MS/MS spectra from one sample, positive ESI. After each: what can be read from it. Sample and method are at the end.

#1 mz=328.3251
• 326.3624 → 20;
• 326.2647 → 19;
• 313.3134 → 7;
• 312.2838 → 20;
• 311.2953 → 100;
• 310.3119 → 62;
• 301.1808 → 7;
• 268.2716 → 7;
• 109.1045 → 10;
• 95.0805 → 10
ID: Mass differences fit NH3 to 311.2953, H2O to 310.3119. Formula candidates: C20H42NO2+ 0.70. If right, neutral C20H41NO2, [M+H]+. Assuming C20H42NO2+: assigned ions: 311.2953 C20H39O2+, 310.3119 C20H40NO+. It comes off at 1843 s.

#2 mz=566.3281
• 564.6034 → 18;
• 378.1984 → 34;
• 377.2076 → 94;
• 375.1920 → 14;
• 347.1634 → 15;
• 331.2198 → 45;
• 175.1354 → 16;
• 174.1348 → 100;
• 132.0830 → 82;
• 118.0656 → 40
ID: Small ions: 118.0656 C8H8N+. It comes off at 1849 s.

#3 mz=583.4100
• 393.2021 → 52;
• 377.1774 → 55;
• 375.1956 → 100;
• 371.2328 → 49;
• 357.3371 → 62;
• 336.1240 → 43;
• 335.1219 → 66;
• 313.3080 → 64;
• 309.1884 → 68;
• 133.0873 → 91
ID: No annotation. It comes off at 1851 s.

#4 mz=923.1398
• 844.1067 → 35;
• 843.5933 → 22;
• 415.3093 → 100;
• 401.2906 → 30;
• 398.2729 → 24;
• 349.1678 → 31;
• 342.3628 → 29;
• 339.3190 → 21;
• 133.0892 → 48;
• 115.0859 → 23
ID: Small ions: 115.0859 C5H11N2O+. It comes off at 1860 s.

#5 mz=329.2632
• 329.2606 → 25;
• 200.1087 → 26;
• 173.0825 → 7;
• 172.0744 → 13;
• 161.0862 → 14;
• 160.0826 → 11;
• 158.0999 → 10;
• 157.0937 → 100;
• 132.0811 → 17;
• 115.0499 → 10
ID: Small ions: 115.0499 C4H7N2O2+. It comes off at 1864 s.

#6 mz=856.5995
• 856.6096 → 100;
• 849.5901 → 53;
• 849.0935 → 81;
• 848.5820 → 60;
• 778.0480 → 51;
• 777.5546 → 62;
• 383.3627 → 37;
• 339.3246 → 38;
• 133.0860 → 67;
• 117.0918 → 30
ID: Small ions: 117.0918 C6H13O2+. It comes off at 1876 s.

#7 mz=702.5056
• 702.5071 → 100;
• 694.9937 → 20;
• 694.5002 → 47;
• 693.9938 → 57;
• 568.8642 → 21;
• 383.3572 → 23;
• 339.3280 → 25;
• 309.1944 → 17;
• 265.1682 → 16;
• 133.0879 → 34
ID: No confident match or formula. It comes off at 1910 s.

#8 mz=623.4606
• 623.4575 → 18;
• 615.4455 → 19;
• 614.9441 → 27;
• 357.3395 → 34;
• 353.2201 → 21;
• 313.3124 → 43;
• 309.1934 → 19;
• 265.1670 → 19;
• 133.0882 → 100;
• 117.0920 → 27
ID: Small ions: 117.0920 C6H13O2+. It comes off at 1913 s.

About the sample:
Mass spectrometer: micrOTOF-Q II
Preparation in this study: Cultivation in A1 liquid medium, ethyl acetate extraction, LC-MS on micrOTOF-Q II.
This injection: material: culture extract; medium: A1 liquid medium; run type: medium control; extract: ethyl acetate
Project: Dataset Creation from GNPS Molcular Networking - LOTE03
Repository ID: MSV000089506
